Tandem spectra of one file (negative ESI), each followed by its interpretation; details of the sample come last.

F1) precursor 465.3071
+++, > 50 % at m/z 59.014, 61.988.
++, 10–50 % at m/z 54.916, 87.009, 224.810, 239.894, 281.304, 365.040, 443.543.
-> Ranked ion formulas (unconfirmed): C24H41N4O5- (score 0.11, explains 42%). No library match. The spectrum may be mixed. Eluted at 10.0 min. Collision energy 30.

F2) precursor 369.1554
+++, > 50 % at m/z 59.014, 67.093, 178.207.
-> Ion formula probably C18H25O8-. Another ion of the same compound would help confirm this. The spectrum may be mixed. Eluted at 10.1 min. Collision energy 30.

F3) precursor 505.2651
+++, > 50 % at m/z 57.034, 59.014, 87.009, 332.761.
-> Ion formula probably C24H41O11-. Another ion of the same compound would help confirm this. Estimated probability 0.82. The spectrum may be mixed. Eluted at 10.4 min. Collision energy 30.

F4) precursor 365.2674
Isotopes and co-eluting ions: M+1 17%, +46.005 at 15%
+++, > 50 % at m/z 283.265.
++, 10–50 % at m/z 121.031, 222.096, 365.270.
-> Ion formula probably C20H38NaO4-. Another ion of the same compound would help confirm this. Estimated probability 0.69. Eluted at 10.0 min. Collision energy 30.

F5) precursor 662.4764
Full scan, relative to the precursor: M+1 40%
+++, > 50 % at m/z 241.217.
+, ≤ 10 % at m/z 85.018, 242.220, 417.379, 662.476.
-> Ion C35H69NO8P-, likely [M-H]- of C35H70NO8P; structure open. Class: Glycerophospholipids. Estimated probability 0.92. Eluted at 10.4 min. Collision energy 30.

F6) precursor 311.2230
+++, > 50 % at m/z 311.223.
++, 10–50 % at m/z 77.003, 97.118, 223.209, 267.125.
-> Ion formula C18H31O4-; adduct and structure open. A better scan would help confirm this. The spectrum may be mixed. Eluted at 10.1 min. Collision energy 30.

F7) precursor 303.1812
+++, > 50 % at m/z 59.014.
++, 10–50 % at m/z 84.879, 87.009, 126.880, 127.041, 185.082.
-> Ion formula probably C15H27O6-. Estimated probability 0.74. The spectrum may be mixed. Eluted at 9.9 min. Collision energy 30.

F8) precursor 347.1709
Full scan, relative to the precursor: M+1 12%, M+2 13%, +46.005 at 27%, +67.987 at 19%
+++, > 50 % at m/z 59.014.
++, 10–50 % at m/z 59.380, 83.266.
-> Ion formula C16H27O8-; adduct and structure open. A better scan would help confirm this. Estimated probability 0.96. Eluted at 10.3 min. Collision energy 30.

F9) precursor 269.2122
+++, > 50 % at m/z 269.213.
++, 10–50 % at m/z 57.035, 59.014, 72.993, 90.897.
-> Ion formula probably C16H29O3-. Estimated probability 0.88. The spectrum may be mixed. Eluted at 10.2 min. Collision energy 30.

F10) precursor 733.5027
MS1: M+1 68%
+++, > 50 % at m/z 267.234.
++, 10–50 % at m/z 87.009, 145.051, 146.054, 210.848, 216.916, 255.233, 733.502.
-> Ion C39H74O10P-, likely [M-H]- of C39H75O10P; structure open. Class: Glycerophospholipids. Estimated probability 0.89. Eluted at 10.1 min. Collision energy 30.

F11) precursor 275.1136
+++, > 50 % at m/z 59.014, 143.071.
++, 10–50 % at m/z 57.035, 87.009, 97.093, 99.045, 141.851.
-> Losses from the precursor: C5H8O4 to 143.071. Ion formula C12H19O7-; adduct and structure open. A better scan would help confirm this. Estimated probability 0.91. The spectrum may be mixed. Eluted at 10.4 min. Collision energy 30.

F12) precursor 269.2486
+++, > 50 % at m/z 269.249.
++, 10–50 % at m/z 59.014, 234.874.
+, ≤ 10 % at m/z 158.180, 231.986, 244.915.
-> Ion formula probably C17H33O2-. A better scan would help confirm this. The spectrum may be mixed. Eluted at 10.2 min. Collision energy 30.

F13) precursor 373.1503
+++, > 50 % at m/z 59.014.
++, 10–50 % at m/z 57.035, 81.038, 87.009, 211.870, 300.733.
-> Ion formula probably C17H25O9-. A better scan would help confirm this. Estimated probability 0.84. The spectrum may be mixed. Eluted at 9.6 min. Collision energy 30.

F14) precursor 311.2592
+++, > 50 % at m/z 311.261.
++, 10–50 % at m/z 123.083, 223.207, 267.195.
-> Ion formula C19H35O3-; adduct and structure open. The spectrum may be mixed. Eluted at 9.7 min. Collision energy 30.

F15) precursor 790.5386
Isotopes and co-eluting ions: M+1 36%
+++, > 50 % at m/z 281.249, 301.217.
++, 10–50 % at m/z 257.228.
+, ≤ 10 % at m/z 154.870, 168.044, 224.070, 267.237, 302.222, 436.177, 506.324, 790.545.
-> Ion C45H77NO8P-, likely [M-H]- of C45H78NO8P; structure open. Class: Glycerophospholipids. Estimated probability 0.99. Eluted at 9.9 min. Collision energy 30.
Structure candidates for C45H78NO8P [M-H]-, most likely first: PE-NMe2(18:1(11Z)/20:5(5Z,8Z,11Z,14Z,17Z)), CCC=CCC=CCC=CCC=CCC=CCCCC(=O)OC(COC(=O)CCCCCCCCCC=CCCCCCC)COP(=O)(O)OCCN(C)C: 30% | PE-NMe2(20:5(5Z,8Z,11Z,14Z,17Z)/18:1(9Z)), CCC=CCC=CCC=CCC=CCC=CCCCC(=O)OCC(COP(=O)(O)OCCN(C)C)OC(=O)CCCCCCCC=CCCCCCCCC: 17% | other: 53%

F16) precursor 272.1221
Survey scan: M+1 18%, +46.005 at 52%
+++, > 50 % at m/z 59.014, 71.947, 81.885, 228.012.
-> Ion formula C13H19O6-; adduct and structure open. What was isolated is the M+1 isotope of that ion. Eluted at 10.0 min. Collision energy 30.

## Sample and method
Source: Caenorhabditis elegans
MS platform: Thermo Orbitrap ID-X Tribrid
Genotype: osm-8(dr170) mutant
Medium: NGM plates with OP50, 51 mM NaCl
Material: whole worms (day 1 adults)
Time: day 1 adult
Method: negative mode lipidomics, C18
Sample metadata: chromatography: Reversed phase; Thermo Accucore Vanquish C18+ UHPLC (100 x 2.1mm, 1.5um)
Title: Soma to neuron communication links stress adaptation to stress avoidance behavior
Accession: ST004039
